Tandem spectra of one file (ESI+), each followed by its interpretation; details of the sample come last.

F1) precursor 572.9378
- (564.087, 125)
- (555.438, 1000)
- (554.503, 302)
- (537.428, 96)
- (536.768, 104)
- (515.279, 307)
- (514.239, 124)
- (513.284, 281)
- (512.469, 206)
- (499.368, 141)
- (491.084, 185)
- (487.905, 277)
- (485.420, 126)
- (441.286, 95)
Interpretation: Likely inorganic or metal-containing ion. This scan alone may not settle the call. Observed at 4785 s.

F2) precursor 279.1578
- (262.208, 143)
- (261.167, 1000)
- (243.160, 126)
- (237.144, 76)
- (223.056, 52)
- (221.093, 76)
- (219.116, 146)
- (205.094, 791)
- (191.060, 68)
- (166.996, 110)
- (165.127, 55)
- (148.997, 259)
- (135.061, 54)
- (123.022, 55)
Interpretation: Ion formula probably C16H23O4+. This scan alone may not settle the call. Some main peaks are unassigned, so the spectrum may be mixed. Observed at 4782 s.

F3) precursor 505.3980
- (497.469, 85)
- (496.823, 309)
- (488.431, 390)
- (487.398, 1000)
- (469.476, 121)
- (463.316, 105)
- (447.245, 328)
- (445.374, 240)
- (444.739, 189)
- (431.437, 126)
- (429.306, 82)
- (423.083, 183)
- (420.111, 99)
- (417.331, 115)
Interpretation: Ion formula probably C30H53N2O4+. This scan alone may not settle the call. Some main peaks are unassigned, so the spectrum may be mixed. Observed at 4765 s.

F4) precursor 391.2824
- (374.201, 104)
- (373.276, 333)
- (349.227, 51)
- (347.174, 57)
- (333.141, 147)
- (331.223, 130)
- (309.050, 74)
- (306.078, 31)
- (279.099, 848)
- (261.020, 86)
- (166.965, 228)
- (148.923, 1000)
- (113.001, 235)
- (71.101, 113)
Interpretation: Ion formula probably C24H39O4+. This scan alone may not settle the call. Some main peaks are unassigned, so the spectrum may be mixed. Observed at 4767 s.

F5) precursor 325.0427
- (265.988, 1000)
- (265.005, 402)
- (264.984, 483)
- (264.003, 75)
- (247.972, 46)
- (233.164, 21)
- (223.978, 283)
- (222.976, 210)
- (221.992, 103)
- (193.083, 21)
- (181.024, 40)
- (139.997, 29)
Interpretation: Likely calcium adduct ion: CaC16H15NO2S+. Observed at 4772 s.

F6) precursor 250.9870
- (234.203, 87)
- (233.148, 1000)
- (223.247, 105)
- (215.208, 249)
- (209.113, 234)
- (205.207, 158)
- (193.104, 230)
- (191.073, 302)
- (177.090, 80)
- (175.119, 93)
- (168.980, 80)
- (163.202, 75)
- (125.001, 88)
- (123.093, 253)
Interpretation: Likely inorganic or metal-containing ion. This scan alone may not settle the call. Observed at 4775 s.

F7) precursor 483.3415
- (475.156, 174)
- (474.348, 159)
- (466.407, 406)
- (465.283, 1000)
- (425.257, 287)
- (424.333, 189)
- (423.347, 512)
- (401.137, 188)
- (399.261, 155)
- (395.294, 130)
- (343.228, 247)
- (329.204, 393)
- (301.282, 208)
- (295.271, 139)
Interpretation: Ion formula probably C29H48NaO4+. This scan alone may not settle the call. Observed at 4769 s.

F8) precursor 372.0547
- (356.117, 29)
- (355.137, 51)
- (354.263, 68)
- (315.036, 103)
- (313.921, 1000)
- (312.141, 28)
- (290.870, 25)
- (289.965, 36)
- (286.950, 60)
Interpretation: Likely inorganic or metal-containing ion. This scan alone may not settle the call. Observed at 4781 s.

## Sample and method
Species: Homo sapiens
Mass spectrometer: LTQ Orbitrap Velos
Preparation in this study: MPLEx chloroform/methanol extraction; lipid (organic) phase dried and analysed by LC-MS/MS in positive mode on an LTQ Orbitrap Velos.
Material: Calu-3 2B4 cells
Time: 18 hours
Treatment: MERS-CoV delta16 mutant infection
Method: lipidomics, positive mode
Project: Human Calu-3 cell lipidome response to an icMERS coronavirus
